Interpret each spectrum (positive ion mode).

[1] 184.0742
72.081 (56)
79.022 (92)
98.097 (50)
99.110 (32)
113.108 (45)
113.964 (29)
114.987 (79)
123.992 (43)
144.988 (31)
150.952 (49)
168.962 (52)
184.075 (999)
Ion formula probably C5H15NO4P+. This ion alone may not settle the call. Retention time: 0.7 min.

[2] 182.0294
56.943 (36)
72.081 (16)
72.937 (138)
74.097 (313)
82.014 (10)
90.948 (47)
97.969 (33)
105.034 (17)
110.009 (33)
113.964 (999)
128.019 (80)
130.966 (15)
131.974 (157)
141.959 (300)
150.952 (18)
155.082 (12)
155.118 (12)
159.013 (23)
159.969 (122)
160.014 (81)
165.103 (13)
Reads as inorganic or metal-containing ion. Retention time: 0.8 min.

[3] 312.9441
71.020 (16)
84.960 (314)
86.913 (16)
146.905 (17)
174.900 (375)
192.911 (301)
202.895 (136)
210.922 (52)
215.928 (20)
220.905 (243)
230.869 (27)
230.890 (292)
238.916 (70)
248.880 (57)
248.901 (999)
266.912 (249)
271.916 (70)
Reads as inorganic or metal-containing ion. Retention time: 14.1 min.

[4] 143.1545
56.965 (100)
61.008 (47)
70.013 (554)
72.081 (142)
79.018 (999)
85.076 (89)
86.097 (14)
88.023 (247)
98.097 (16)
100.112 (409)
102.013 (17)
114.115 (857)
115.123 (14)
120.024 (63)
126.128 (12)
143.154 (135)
Ion formula probably C8H19N2+. This spectrum alone may not be enough to confirm it. Much of the strong signal is not assigned to this ion. Retention time: 7.8 min.

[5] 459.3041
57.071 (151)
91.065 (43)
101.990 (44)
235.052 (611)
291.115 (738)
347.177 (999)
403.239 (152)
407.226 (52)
C28H44O3P+; most likely C28H43O3P as [M+H]+. No structure assigned. Likely class: Benzene and substituted derivatives. Retention time: 12.5 min.
Peaks:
  403.239 C24H36O3P+ loss of C4H8
  347.177 C20H28O3P+
  291.115 C16H20O3P+
  235.052 C12H12O3P+
  57.071 C4H9+
Chance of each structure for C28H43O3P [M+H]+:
  bis(2,4-ditert-butylphenyl) hydrogen phosphite, CC(C)(C)c1ccc(OP(O)Oc2ccc(C(C)(C)C)cc2C(C)(C)C)c(C(C)(C)C)c1, p=0.49
  bis(3,5-ditert-butylphenyl) hydrogen phosphite, CC(C)(C)c1cc(OP(O)Oc2cc(C(C)(C)C)cc(C(C)(C)C)c2)cc(C(C)(C)C)c1, p=0.03
  bis(3,4-ditert-butylphenyl) hydrogen phosphite, CC(C)(C)c1ccc(OP(O)Oc2ccc(C(C)(C)C)c(C(C)(C)C)c2)cc1C(C)(C)C, p=0.03
  something else, p=0.45

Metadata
Acquired on: Q Exactive
Preparation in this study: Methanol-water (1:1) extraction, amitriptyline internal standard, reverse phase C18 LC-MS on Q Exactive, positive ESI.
Setting: anaerobic
Run type: standard
Material: IQ
Medium: diluted BHI
Extract: methanol-water (1:1)
Method: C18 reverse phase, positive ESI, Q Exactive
Project: Bacteroides thetaiotaomicron
Keywords: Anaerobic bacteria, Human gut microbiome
